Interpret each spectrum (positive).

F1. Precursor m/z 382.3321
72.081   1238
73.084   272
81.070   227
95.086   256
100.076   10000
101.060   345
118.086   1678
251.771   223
Tentatively the lipid FA 18:1 amide of valine (C23H43NO3, [M+H]+). (p = 0.70). RT = 7.6 min.
Peak assignments: 118.086 = C5H12NO2+; 100.076 = C5H10NO+; 72.081 = C4H10N+

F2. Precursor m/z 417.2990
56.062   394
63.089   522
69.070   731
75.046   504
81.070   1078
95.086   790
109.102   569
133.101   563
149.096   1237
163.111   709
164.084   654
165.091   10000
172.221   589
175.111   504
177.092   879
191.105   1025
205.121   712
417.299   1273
Ion C26H41O4+, likely [M+H]+ of C26H40O4; structure open. Class: Prenol lipids. (p = 0.88). RT = 7.7 min.
Ranked candidates for C26H40O4 [M+H]+: CC(=CCCCCC(C)C(=O)O)CCCC1(C)CCc2c(C)c(O)c(C)c(C)c2O1: 0.05; CC(C)=CCCC(C)=CCOCCOCC1(C)CCc2c(C)c(O)c(C)c(C)c2O1: 0.05; something else: 0.90
Peak assignments: 417.299 = C26H41O4+ (precursor); 205.121 = C13H17O2+; 177.092 = C11H13O2+; 175.111 = C12H15O+; 165.091 = C10H13O2+; 163.111 = C11H15O+; 149.096 = C10H13O+; 133.101 = C10H13+; 109.102 = C8H13+; 95.086 = C7H11+; 81.070 = C6H9+; 69.070 = C5H9+

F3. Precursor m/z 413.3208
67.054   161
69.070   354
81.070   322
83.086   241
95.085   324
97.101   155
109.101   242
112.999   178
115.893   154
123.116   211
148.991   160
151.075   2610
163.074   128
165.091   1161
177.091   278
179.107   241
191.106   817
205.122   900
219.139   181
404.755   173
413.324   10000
Small ions: 123.116 C9H15+, 109.101 C8H13+, 97.101 C7H13+, 95.085 C7H11+, 83.086 C6H11+, 81.070 C6H9+, 69.070 C5H9+, 67.054 C5H7+. RT = 7.7 min

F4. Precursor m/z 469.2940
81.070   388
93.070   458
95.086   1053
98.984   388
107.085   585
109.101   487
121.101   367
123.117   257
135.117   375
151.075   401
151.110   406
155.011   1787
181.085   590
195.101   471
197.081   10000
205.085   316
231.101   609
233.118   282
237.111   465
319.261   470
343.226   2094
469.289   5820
Small ions: 107.085 C8H11+, 95.086 C7H11+. RT = 7.7 min

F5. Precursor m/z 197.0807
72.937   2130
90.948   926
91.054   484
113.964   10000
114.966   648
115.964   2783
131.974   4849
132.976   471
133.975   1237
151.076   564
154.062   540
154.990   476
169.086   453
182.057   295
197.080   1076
Tentative composition C10H13O4+. A better scan would help confirm this. Much of the strong signal is not assigned to this ion. RT = 7.8 min

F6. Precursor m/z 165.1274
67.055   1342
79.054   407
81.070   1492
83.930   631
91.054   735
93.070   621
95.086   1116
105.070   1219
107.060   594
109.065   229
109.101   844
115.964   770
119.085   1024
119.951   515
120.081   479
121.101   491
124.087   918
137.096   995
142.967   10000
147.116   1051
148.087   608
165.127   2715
Ion formula C11H17O+; adduct and structure open. RT = 7.8 min

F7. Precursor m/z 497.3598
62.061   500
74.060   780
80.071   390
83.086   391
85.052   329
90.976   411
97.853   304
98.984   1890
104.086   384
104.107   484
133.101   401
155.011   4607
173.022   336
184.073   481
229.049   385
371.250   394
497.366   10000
Small ions: 133.101 C10H13+, 104.107 C5H14NO+, 83.086 C6H11+, 74.060 C3H8NO+, 62.061 C2H8NO+. RT = 7.8 min

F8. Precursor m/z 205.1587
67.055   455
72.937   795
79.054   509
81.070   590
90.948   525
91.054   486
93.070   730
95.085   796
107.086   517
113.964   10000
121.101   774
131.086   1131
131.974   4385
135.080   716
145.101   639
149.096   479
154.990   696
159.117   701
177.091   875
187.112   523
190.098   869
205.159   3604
Ion formula C14H21O+; adduct and structure open. Much of the strong signal is not assigned to this ion. RT = 7.8 min

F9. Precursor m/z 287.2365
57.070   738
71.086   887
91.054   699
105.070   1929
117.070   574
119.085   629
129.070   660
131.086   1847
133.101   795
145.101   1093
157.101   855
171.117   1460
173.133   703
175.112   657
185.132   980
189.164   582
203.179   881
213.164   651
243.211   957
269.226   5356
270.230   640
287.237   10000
Ion C20H31O+, likely [M+H-H2O]+ of C20H32O2; structure open. (p = 0.86). RT = 7.8 min.
Peak assignments: 287.237 = C20H31O+ (precursor); 269.226 = C20H29+ loss of H2O; 243.211 = C18H27+ loss of C2H4O; 213.164 = C16H21+ loss of C4H10O; 203.179 = C15H23+ loss of C5H8O; 189.164 = C14H21+ loss of C6H10O; 185.132 = C14H17+; 175.112 = C12H15O+; 173.133 = C13H17+; 171.117 = C13H15+; 157.101 = C12H13+; 145.101 = C11H13+; 133.101 = C10H13+; 131.086 = C10H11+; 129.070 = C10H9+; 119.085 = C9H11+; 117.070 = C9H9+; 105.070 = C8H9+; 91.054 = C7H7+; 71.086 = C5H11+; 57.070 = C4H9+

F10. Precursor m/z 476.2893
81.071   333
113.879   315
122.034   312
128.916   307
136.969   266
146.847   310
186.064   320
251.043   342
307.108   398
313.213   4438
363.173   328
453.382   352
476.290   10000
Small ions: 122.034 C5H4N3O+, 81.071 C6H9+. RT = 7.8 min

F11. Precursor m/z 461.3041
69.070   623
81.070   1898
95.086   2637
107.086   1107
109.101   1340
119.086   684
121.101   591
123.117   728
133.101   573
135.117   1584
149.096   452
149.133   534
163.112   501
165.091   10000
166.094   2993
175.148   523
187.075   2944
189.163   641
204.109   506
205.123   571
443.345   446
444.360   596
Ion C31H41O3+, likely [M+H]+ of C31H40O3; structure open. A better scan would help confirm this. (p = 0.72). RT = 7.9 min.
Ranked candidates for C31H40O3 [M+H]+: CC(=CCCC(C)=CCC1=C(C)C(=O)c2ccccc2C1=O)CCC=C(C)CCC1OC1(C)C: 0.15; omega-hydroxymenaquinone-4, CC(=CCCC(C)=CCCC(C)=CCCC(C)=CCC1=C(C)C(=O)c2ccccc2C1=O)CO: 0.08; something else: 0.77
Peak assignments: 205.123 = C13H17O2+; 189.163 = C14H21+; 187.075 = C12H11O2+; 175.148 = C13H19+; 165.091 = C10H13O2+; 163.112 = C11H15O+; 149.133 = C11H17+; 149.096 = C10H13O+; 135.117 = C10H15+; 133.101 = C10H13+; 123.117 = C9H15+; 121.101 = C9H13+; 119.086 = C9H11+; 109.101 = C8H13+; 107.086 = C8H11+; 95.086 = C7H11+; 81.070 = C6H9+; 69.070 = C5H9+

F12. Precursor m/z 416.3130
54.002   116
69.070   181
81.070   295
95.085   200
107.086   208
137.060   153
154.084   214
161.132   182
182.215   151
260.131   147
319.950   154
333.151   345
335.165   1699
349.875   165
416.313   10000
Ion formula C24H43NNaO3+; adduct and structure open. This ion alone may not settle the call. RT = 7.9 min

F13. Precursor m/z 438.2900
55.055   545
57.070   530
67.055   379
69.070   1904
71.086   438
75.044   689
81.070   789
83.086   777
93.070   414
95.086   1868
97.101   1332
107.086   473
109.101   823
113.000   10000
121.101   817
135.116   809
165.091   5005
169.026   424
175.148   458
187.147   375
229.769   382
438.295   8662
Small ions: 135.116 C10H15+, 121.101 C9H13+, 109.101 C8H13+, 97.101 C7H13+, 95.086 C7H11+, 83.086 C6H11+, 81.070 C6H9+, 75.044 C3H7O2+, 69.070 C5H9+, 57.070 C4H9+, 55.055 C4H7+. RT = 7.9 min

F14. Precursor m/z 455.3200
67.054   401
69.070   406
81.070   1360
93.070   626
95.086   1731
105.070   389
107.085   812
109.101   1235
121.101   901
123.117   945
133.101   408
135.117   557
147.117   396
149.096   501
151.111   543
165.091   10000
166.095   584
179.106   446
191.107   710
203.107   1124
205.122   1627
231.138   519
Tentative composition C22H47O9+. The call may need more than this one scan. (p = 0.70). RT = 7.9 min.
Peak assignments: 231.138 = C15H19O2+; 205.122 = C13H17O2+; 203.107 = C13H15O2+; 191.107 = C12H15O2+; 179.106 = C11H15O2+; 165.091 = C10H13O2+; 151.111 = C10H15O+; 149.096 = C10H13O+; 135.117 = C10H15+; 133.101 = C10H13+; 123.117 = C9H15+; 121.101 = C9H13+; 109.101 = C8H13+; 107.085 = C8H11+; 95.086 = C7H11+; 93.070 = C7H9+; 81.070 = C6H9+; 69.070 = C5H9+; 67.054 = C5H7+

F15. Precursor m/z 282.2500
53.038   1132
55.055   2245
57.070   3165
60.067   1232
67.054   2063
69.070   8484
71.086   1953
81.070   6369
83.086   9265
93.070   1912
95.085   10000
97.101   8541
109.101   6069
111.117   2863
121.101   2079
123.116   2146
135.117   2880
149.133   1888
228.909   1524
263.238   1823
Small ions: 81.070 C6H9+, 71.086 C5H11+, 69.070 C5H9+, 67.054 C5H7+, 57.070 C4H9+, 55.055 C4H7+, 53.038 C4H5+. RT = 7.9 min

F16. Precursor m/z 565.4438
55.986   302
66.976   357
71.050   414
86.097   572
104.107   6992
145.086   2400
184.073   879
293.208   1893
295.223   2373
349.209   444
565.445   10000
Small ions: 145.086 C7H13O3+, 104.107 C5H14NO+, 86.097 C5H12N+, 71.050 C4H7O+. Often a marker: 104.107 (choline); isomers are possible. RT = 7.9 min

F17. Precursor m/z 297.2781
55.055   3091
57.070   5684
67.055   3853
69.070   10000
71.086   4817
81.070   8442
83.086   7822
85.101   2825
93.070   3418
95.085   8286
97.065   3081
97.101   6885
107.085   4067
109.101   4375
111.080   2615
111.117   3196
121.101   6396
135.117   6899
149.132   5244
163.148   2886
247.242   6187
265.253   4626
Tentatively the lipid FA 18:1 methyl ester (C19H36O2, [M+H]+). (p = 0.65). RT = 7.9 min.
Peak assignments: 265.253 = C18H33O+ loss of CH4O; 247.242 = C18H31+ loss of CH6O2; 163.148 = C12H19+; 149.132 = C11H17+; 135.117 = C10H15+; 121.101 = C9H13+; 111.117 = C8H15+; 111.080 = C7H11O+; 109.101 = C8H13+; 107.085 = C8H11+; 97.101 = C7H13+; 97.065 = C6H9O+; 95.085 = C7H11+; 93.070 = C7H9+; 85.101 = C6H13+; 83.086 = C6H11+; 81.070 = C6H9+; 71.086 = C5H11+; 69.070 = C5H9+; 67.055 = C5H7+; 57.070 = C4H9+; 55.055 = C4H7+

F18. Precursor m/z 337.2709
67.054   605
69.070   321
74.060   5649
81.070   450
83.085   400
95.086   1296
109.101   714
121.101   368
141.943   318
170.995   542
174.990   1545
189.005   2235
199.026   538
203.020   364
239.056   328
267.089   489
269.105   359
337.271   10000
Small ions: 121.101 C9H13+, 109.101 C8H13+, 95.086 C7H11+, 83.085 C6H11+, 81.070 C6H9+, 74.060 C3H8NO+, 69.070 C5H9+, 67.054 C5H7+. RT = 8.0 min

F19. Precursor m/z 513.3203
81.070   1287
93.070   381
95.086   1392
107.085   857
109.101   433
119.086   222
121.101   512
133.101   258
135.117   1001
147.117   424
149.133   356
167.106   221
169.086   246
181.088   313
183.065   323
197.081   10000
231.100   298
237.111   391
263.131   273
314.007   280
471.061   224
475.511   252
Small ions: 135.117 C10H15+, 121.101 C9H13+, 107.085 C8H11+, 95.086 C7H11+, 81.070 C6H9+. RT = 8.0 min

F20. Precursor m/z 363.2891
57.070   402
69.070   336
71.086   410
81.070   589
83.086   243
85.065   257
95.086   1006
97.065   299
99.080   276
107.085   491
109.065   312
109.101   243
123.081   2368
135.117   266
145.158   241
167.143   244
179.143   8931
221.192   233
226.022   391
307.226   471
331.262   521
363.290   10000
[M+H]+ of C23H38O3; a weak lead is methyl 11-(3,4-dimethyl-5-pentylfuran-2-yl)undec-10-enoate, CCCCCc1oc(C=CCCCCCCCCC(=O)OC)c(C)c1C or something close to it. Class: Fatty Acyls. (p = 0.56). RT = 8.0 min.
Ranked candidates for C23H38O3 [M+H]+: methyl 11-(3,4-dimethyl-5-pentylfuran-2-yl)undec-10-enoate, CCCCCc1oc(C=CCCCCCCCCC(=O)OC)c(C)c1C: 0.56; something else: 0.44
Peak assignments: 363.290 = C23H39O3+ (precursor); 307.226 = C19H31O3+ loss of C4H8; 179.143 = C12H19O+; 123.081 = C8H11O+; 107.085 = C8H11+; 95.086 = C7H11+; 81.070 = C6H9+; 71.086 = C5H11+; 57.070 = C4H9+

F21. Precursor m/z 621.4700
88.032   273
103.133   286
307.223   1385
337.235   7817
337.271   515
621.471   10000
Tentative composition C35H66NaO7+. RT = 8.0 min.
Peak assignments: 621.471 = C35H66NaO7+ (precursor); 337.271 = C19H38NaO3+; 337.235 = C18H34NaO4+; 307.223 = C17H32NaO3+

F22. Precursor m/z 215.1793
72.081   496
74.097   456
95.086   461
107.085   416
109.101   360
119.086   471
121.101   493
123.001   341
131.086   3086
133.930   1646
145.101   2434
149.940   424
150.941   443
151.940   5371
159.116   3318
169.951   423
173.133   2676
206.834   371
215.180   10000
Ion formula C16H23+; adduct and structure open. (p = 1.00). RT = 8.1 min.
Peak assignments: 215.180 = C16H23+ (precursor); 173.133 = C13H17+ loss of C3H6; 159.116 = C12H15+ loss of C4H8; 145.101 = C11H13+ loss of C5H10; 131.086 = C10H11+ loss of C6H12; 121.101 = C9H13+ loss of C7H10; 119.086 = C9H11+ loss of C7H12; 109.101 = C8H13+; 107.085 = C8H11+; 95.086 = C7H11+

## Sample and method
Species: Homo sapiens
Mass spectrometer: Q Exactive
Study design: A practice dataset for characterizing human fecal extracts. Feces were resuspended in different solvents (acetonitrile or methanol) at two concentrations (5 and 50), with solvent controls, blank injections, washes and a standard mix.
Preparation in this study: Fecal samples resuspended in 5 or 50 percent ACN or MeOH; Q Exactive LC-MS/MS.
Run details: material: feces; extract: 50% acetonitrile
Dataset: Fecal characterization test dataset
Accession: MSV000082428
